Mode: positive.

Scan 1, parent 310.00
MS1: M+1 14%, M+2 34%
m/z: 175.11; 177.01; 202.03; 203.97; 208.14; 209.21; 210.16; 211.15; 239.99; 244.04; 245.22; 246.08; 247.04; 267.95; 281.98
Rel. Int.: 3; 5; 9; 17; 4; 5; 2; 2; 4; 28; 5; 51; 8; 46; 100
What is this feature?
Likely inorganic or metal-containing ion. A better scan would help confirm this. Confidence 0.78. Retention time: 37 s. Energy setting: 35.

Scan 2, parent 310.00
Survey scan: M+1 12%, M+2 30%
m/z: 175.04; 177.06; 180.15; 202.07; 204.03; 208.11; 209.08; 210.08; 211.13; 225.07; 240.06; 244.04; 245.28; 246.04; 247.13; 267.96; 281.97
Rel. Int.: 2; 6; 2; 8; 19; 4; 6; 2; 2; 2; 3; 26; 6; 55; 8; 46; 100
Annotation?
Likely inorganic or metal-containing ion. A better scan would help confirm this. Confidence 0.78. Retention time: 38 s. Energy setting: 35.

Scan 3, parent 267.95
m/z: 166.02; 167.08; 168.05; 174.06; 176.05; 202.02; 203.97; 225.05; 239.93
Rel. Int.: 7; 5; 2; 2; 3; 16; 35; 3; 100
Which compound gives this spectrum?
Likely inorganic or metal-containing ion. Confidence 0.80. Retention time: 39 s. Energy setting: 35.

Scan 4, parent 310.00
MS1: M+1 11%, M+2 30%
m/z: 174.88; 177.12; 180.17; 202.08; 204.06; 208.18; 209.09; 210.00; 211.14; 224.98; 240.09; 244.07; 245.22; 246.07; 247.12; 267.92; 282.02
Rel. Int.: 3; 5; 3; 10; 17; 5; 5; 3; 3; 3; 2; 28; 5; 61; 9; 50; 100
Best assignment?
Likely inorganic or metal-containing ion. A better scan would help confirm this. Confidence 0.78. Retention time: 40 s. Energy setting: 35.

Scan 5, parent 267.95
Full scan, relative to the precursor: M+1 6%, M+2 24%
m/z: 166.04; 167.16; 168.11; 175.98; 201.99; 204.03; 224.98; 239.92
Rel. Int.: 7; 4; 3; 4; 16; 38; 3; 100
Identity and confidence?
Likely inorganic or metal-containing ion. Confidence 0.80. Retention time: 40 s. Energy setting: 35.

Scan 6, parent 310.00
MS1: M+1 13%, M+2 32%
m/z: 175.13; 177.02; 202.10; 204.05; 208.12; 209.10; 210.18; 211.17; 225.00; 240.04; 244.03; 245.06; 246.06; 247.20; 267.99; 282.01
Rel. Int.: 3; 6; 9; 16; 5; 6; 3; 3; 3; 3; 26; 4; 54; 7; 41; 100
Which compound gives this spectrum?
Likely inorganic or metal-containing ion. A better scan would help confirm this. Confidence 0.78. Retention time: 41 s. Energy setting: 35.

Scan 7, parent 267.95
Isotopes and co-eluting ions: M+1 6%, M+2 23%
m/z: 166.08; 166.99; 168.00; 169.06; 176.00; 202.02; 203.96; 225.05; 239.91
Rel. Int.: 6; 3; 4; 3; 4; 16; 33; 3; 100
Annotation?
Likely inorganic or metal-containing ion. A better scan would help confirm this. Confidence 0.78. Retention time: 42 s. Energy setting: 35.

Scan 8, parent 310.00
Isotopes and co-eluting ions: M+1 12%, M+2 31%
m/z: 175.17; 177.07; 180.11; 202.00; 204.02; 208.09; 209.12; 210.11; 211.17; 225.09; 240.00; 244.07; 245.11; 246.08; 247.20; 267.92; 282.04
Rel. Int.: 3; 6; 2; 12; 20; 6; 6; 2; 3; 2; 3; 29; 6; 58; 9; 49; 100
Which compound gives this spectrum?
Likely inorganic or metal-containing ion. A better scan would help confirm this. Confidence 0.78. Retention time: 43 s. Energy setting: 35.

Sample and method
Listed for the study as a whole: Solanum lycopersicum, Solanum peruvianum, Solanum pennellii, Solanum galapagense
Acquired on: LTQ-FT (Thermo Fisher Scientific)
This injection: cultivar: Micro-Tom; organism: Solanum lycopersicum; tissue: fruit
Data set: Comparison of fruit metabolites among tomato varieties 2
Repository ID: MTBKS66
